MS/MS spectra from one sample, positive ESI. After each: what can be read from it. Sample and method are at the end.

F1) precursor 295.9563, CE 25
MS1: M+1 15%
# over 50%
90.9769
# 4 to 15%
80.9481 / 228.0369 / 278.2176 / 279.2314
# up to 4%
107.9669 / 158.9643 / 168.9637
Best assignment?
Likely inorganic or metal-containing ion. RT 412 s.

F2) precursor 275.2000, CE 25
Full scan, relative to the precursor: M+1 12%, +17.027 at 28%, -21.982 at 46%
# over 50%
275.2007 [precursor]
# 15 to 50%
90.9770
# 4 to 15%
80.9480 / 105.0700 [C8H9+] / 133.1009 [C10H13+] / 135.1164 [C10H15+] / 147.1161 [C11H15+] / 149.0958 [C10H13O+] / 232.9274 / 257.1896 [C18H25O+ loss of H2O]
What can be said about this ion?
Ion formula C18H27O2+; adduct and structure open. RT 417 s.

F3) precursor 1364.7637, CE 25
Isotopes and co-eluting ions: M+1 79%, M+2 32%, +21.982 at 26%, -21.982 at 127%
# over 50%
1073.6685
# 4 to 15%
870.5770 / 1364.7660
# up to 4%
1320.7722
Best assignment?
C64H115N3NaO26+; most likely C64H115N3O26 as [M+Na]+. No structure assigned. Another ion of the same compound would help confirm this. RT 415 s.

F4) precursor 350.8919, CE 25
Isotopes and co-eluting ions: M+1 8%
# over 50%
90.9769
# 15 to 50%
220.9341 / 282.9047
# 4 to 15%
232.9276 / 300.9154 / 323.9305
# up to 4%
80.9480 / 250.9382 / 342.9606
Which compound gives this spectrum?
Likely inorganic or metal-containing ion. RT 413 s.

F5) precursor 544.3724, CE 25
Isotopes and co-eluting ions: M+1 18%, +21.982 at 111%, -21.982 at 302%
# over 50%
501.3305 [C25H51NaO6P+ loss of C2H5N]
# 15 to 50%
176.9922 [C3H7NaO5P+] / 544.3736 [precursor]
# 4 to 15%
80.9481 / 90.9767 / 195.0029 [C3H9NaO6P+] / 288.9219 / 350.8925 / 408.8494 / 483.3208 [C25H49NaO5P+ loss of C2H7NO]
What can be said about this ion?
Tentatively the lipid LPE O-22:1 (C27H56NO6P, [M+Na]+). RT 414 s.

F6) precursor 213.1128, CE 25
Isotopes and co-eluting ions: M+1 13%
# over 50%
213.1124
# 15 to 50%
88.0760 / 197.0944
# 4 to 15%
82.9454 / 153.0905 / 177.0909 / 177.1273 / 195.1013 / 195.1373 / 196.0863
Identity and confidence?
C12H13N4+; most likely C12H12N4 as [M+H]+. No structure assigned. RT 425 s.

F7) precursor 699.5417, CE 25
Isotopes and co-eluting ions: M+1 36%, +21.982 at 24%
# over 50%
184.0729 [C5H15NO4P+]
# 4 to 15%
86.0966 [C5H12N+] / 146.9815 / 516.4117 / 640.4048
# up to 4%
162.9556 / 288.9214 / 494.4259
Which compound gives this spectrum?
C39H76N2O6P+; most likely C39H75N2O6P as [M+H]+. No structure assigned. Likely class: Sphingolipids. RT 421 s.

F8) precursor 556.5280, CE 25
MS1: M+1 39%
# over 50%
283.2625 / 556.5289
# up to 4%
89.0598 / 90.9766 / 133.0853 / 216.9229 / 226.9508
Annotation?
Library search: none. Candidate ion formulas, none certain: C34H70NO4+ (score 0.86, explains 46%). RT 413 s.

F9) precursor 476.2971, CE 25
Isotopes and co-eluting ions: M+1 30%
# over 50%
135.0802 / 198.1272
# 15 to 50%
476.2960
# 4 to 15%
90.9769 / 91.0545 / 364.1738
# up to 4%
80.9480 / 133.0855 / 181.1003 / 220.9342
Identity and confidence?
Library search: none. Candidate ion formulas, none certain: C25H43NNaO6+ (score 0.22, explains 64%). Fragments with one fitting formula: 135.0802 C9H11O+, 91.0545 C7H7+. RT 423 s.

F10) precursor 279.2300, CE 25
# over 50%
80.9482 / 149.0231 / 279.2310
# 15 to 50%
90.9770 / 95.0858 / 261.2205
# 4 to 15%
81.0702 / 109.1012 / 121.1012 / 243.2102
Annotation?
Ion formula C18H31O2+; adduct and structure open. The spectrum may be mixed. RT 411 s.

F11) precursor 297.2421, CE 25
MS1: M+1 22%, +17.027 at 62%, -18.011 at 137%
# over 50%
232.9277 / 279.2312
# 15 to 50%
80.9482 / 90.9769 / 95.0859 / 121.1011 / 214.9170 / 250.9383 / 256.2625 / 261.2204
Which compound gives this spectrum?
Ion formula C18H33O3+; adduct and structure open. Much of the strong signal is not assigned to this ion. RT 410 s.

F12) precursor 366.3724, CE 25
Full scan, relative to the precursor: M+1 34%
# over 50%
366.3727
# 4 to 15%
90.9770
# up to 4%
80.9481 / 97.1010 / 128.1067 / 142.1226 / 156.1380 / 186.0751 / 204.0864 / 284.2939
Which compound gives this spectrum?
Tentative composition C24H48NO+. This scan alone may not settle the call. RT 423 s.

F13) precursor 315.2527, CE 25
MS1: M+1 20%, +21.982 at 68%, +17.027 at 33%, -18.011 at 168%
# over 50%
203.1273 [C10H19O4+] / 232.9277
# 15 to 50%
90.9770 / 121.1011 [C9H13+] / 139.1114 [C9H15O+] / 250.9010 / 250.9381 / 259.1895 [C14H27O4+ loss of C4H8] / 268.9109 / 280.2345
Annotation?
[M+H]+ of C18H34O4; a weak lead is Dibutyl sebacate, CCCCOC(=O)CCCCCCCCC(=O)OCCCC or something close to it. RT 417 s.
Ranked candidates for C18H34O4 [M+H]+: Dibutyl sebacate, CCCCOC(=O)CCCCCCCCC(=O)OCCCC: 0.26; bis(2-methylpropyl) decanedioate, CC(C)COC(=O)CCCCCCCCC(=O)OCC(C)C: 0.05; 10-octoxy-10-oxodecanoic acid, CCCCCCCCOC(=O)CCCCCCCCC(=O)O: 0.04; 1-O-butyl 10-O-(2-methylpropyl) decanedioate, CCCCOC(=O)CCCCCCCCC(=O)OCC(C)C: 0.03; not listed: 0.62

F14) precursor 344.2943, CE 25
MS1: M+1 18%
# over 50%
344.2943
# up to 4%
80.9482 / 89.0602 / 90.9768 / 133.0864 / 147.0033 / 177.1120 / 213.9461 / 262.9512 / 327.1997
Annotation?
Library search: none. Formula: undetermined. Fragments with one fitting formula: 133.0864 C6H13O3+, 89.0602 C4H9O2+. Possible markers: 133.0864 (polyethylene glycol unit), 89.0602 (polyethylene glycol unit). RT 415 s.

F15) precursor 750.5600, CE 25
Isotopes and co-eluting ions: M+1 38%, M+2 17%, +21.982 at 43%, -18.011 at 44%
# over 50%
184.0729 [C5H15NO4P+]
# 4 to 15%
750.5643 [precursor]
# up to 4%
86.0967
Best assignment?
Ion formula C40H81NO9P+; adduct and structure open. Likely class: Glycerophospholipids. This scan alone may not settle the call. RT 413 s.

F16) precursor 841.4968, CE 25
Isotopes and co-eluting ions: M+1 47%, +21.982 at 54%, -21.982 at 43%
# over 50%
457.2316 [C21H39NaO7P+] / 505.2314 [C25H39NaO7P+] / 841.4963 [precursor]
# 15 to 50%
487.2218 [C25H37NaO6P+]
# 4 to 15%
184.0726 [C9H12O4+•] / 213.7504 / 337.2726 / 407.2553 / 439.2191 / 823.4783
Which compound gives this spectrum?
Tentative composition C46H75NaO10P+. RT 408 s.

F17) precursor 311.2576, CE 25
# over 50%
311.2566 [precursor]
# 15 to 50%
81.0703 [C6H9+] / 83.0859 [C6H11+] / 90.9769 / 95.0855 [C7H11+] / 109.1012 [C8H13+] / 121.1011 [C9H13+] / 275.1998 / 293.2101
# 4 to 15%
135.1165 [C10H15+]
Annotation?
Ion formula C19H35O3+; adduct and structure open. Likely class: Glycerolipids. The spectrum may be mixed. RT 409 s.

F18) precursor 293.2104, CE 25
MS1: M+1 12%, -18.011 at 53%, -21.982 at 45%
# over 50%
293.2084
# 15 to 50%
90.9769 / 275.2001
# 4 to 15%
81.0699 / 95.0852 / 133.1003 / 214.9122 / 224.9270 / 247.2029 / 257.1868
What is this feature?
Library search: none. Formula: undetermined. Precursor loses H2O to 275.2001. Fragments with one fitting formula: 95.0852 C7H11+, 81.0699 C6H9+. RT 422 s.

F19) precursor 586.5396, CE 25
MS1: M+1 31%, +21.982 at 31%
# over 50%
586.5396 [precursor]
# 15 to 50%
256.2631 [C16H34NO+]
# up to 4%
80.9480 / 90.9769 / 256.2320 / 324.8926 / 382.8502 / 450.8382 / 527.3439 / 568.5316 [C35H70NO4+ loss of H2O]
Identity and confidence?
Probably Cer 35:0;O4, C35H71NO5, as [M+H]+. RT 415 s.

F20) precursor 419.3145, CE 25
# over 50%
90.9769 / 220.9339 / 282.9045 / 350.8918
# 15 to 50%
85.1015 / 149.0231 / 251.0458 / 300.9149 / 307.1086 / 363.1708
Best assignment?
Ion formula C26H43O4+; adduct and structure open. Much of the strong signal is not assigned to this ion. The spectrum may be mixed. RT 419 s.

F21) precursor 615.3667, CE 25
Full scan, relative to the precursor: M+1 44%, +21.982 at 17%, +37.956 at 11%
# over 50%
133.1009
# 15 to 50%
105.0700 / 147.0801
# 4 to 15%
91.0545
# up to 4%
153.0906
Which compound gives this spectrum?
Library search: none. Candidate ion formulas, none certain: C39H51O6+ (score 0.82, explains 96%). If right, neutral C39H50O6, [M+H]+. If C39H51O6+: main product ions: 147.0801 C10H11O+, 133.1009 C10H13+, 105.0700 C8H9+, 91.0545 C7H7+. RT 423 s.

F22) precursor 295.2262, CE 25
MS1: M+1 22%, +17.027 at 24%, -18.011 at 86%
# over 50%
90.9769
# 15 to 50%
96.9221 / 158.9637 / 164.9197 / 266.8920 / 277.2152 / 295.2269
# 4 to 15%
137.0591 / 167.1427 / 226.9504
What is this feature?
C18H31O3+; most likely C18H30O3 as [M+H]+. No structure assigned. Much of the strong signal is not assigned to this ion. RT 422 s.

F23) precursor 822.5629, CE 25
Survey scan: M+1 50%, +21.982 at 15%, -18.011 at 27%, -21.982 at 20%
# over 50%
184.0729 [C5H15NO4P+]
# 4 to 15%
86.0968 [C5H12N+] / 804.5527 [C46H79NO8P+ loss of H2O]
# up to 4%
523.4704 / 639.4943
What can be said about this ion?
Probably PC 38:6;O, C46H80NO9P, as [M+H]+. RT 416 s.

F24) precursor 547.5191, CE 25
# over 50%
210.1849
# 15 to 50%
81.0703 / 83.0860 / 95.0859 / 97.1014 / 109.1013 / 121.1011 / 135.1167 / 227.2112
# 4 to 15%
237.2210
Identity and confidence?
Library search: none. Candidate ion formulas, none certain: C35H67N2O2+ (score 0.94, explains 91%). If C35H67N2O2+: main product ions: 237.2210 C16H29O+, 227.2112 C13H27N2O+, 210.1849 C13H24NO+, 135.1167 C10H15+, 121.1011 C9H13+, 109.1013 C8H13+, 97.1014 C7H13+, 95.0859 C7H11+, 83.0860 C6H11+, 81.0703 C6H9+. The spectrum may be mixed. RT 414 s.

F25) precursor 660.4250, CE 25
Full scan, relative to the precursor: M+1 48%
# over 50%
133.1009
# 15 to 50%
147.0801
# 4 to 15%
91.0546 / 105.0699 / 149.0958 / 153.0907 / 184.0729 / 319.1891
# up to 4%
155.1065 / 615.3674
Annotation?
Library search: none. Candidate ion formulas, none certain: C41H58NO6+ (score 0.56, explains 91%). If C41H58NO6+: main product ions: 153.0907 C9H13O2+, 149.0958 C10H13O+, 147.0801 C10H11O+, 133.1009 C10H13+, 105.0699 C8H9+, 91.0546 C7H7+. RT 423 s.

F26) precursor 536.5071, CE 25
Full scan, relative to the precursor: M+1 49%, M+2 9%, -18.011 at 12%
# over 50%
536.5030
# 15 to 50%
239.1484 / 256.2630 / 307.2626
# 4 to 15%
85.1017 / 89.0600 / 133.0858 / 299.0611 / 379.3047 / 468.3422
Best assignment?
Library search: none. Formula: undetermined. Fragments with one fitting formula: 133.0858 C6H13O3+, 89.0600 C4H9O2+, 85.1017 C6H13+. Possible markers: 133.0858 (polyethylene glycol unit), 89.0600 (polyethylene glycol unit). RT 425 s.

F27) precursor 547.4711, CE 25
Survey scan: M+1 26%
# over 50%
547.4704 [precursor]
# 15 to 50%
95.0857 [C7H11+] / 121.1012 [C9H13+] / 210.1845
# 4 to 15%
81.0703 [C6H9+] / 83.0858 [C6H11+] / 97.1013 [C7H13+] / 109.1012 [C8H13+] / 135.1166 [C10H15+] / 227.2115
Annotation?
Ion formula C35H63O4+; adduct and structure open. Likely class: Glycerolipids. This scan alone may not settle the call. RT 419 s.

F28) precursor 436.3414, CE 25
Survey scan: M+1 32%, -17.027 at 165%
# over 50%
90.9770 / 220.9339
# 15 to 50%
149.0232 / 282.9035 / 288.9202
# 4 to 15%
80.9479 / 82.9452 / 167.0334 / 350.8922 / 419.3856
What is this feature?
Ion formula C26H46NO4+; adduct and structure open. Another ion of the same compound would help confirm this. Much of the strong signal is not assigned to this ion. RT 410 s.

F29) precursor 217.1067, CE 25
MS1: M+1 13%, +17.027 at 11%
# over 50%
80.9482 / 155.0699 [C8H11O3+ loss of C2H6O2] / 173.0805 [C8H13O4+ loss of C2H4O] / 217.1058 [precursor]
# 15 to 50%
90.9769 / 111.0441 [C6H7O2+]
# 4 to 15%
89.0601 [C4H9O2+] / 129.0545 [C6H9O3+ loss of C4H8O2] / 133.1015 / 199.0956 [C10H15O4+ loss of H2O]
Annotation?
C10H17O5+; most likely C10H16O5 as [M+H]+. No structure assigned. RT 421 s.
Ranked candidates: Lactone G (AA-DEG), O=C1CCCCC(=O)OCCOCCO1 as [M+H]+: 0.29; bis(2-hydroxyethyl) hexanedioate, O=C(CCCCC(=O)OCCO)OCCO as [M+H-H2O]+: 0.05; not listed: 0.66

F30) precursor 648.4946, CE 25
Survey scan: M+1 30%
# over 50%
184.0729 [C5H15NO4P+]
# up to 4%
90.9770
What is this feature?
Probably PC O-27:1, C35H70NO7P, as [M+H]+. RT 408 s.

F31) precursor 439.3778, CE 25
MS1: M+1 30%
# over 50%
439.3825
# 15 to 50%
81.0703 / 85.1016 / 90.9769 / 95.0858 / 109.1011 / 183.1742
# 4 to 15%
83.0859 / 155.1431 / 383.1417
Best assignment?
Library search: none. Formula: undetermined. Fragments with one fitting formula: 155.1431 C10H19O+, 109.1011 C8H13+, 95.0858 C7H11+, 85.1016 C6H13+, 83.0859 C6H11+, 81.0703 C6H9+. RT 408 s.

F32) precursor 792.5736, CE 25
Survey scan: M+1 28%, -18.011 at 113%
# over 50%
184.0730 [C5H15NO4P+]
# 4 to 15%
86.0967 [C5H12N+] / 724.4841
# up to 4%
146.9816 / 541.4224 / 665.4127 / 792.5704 [precursor]
Annotation?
Tentative composition C42H83NO10P+. RT 417 s.

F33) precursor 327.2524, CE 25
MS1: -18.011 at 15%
# over 50%
327.2516 [precursor]
# 15 to 50%
81.0702 [C6H9+] / 83.0861 [C6H11+] / 89.0600 / 95.0859 [C7H11+] / 97.1014 [C7H13+] / 109.1013 [C8H13+] / 129.9874 / 133.0856 / 271.2256
What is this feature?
Tentatively the lipid MG 16:2 (C19H34O4, [M+H]+). RT 414 s.

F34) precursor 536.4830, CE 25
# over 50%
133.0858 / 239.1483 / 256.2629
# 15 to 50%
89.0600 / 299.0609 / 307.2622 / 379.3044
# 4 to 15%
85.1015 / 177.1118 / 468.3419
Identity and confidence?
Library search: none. Formula: undetermined. Fragments with one fitting formula: 133.0858 C6H13O3+, 89.0600 C4H9O2+, 85.1015 C6H13+. Possible markers: 133.0858 (polyethylene glycol unit), 89.0600 (polyethylene glycol unit). The spectrum may be mixed. RT 423 s.

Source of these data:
Organism or sample type: Homo sapiens
Acquired on: ABI Sciex 6600 TripleTOF
Sample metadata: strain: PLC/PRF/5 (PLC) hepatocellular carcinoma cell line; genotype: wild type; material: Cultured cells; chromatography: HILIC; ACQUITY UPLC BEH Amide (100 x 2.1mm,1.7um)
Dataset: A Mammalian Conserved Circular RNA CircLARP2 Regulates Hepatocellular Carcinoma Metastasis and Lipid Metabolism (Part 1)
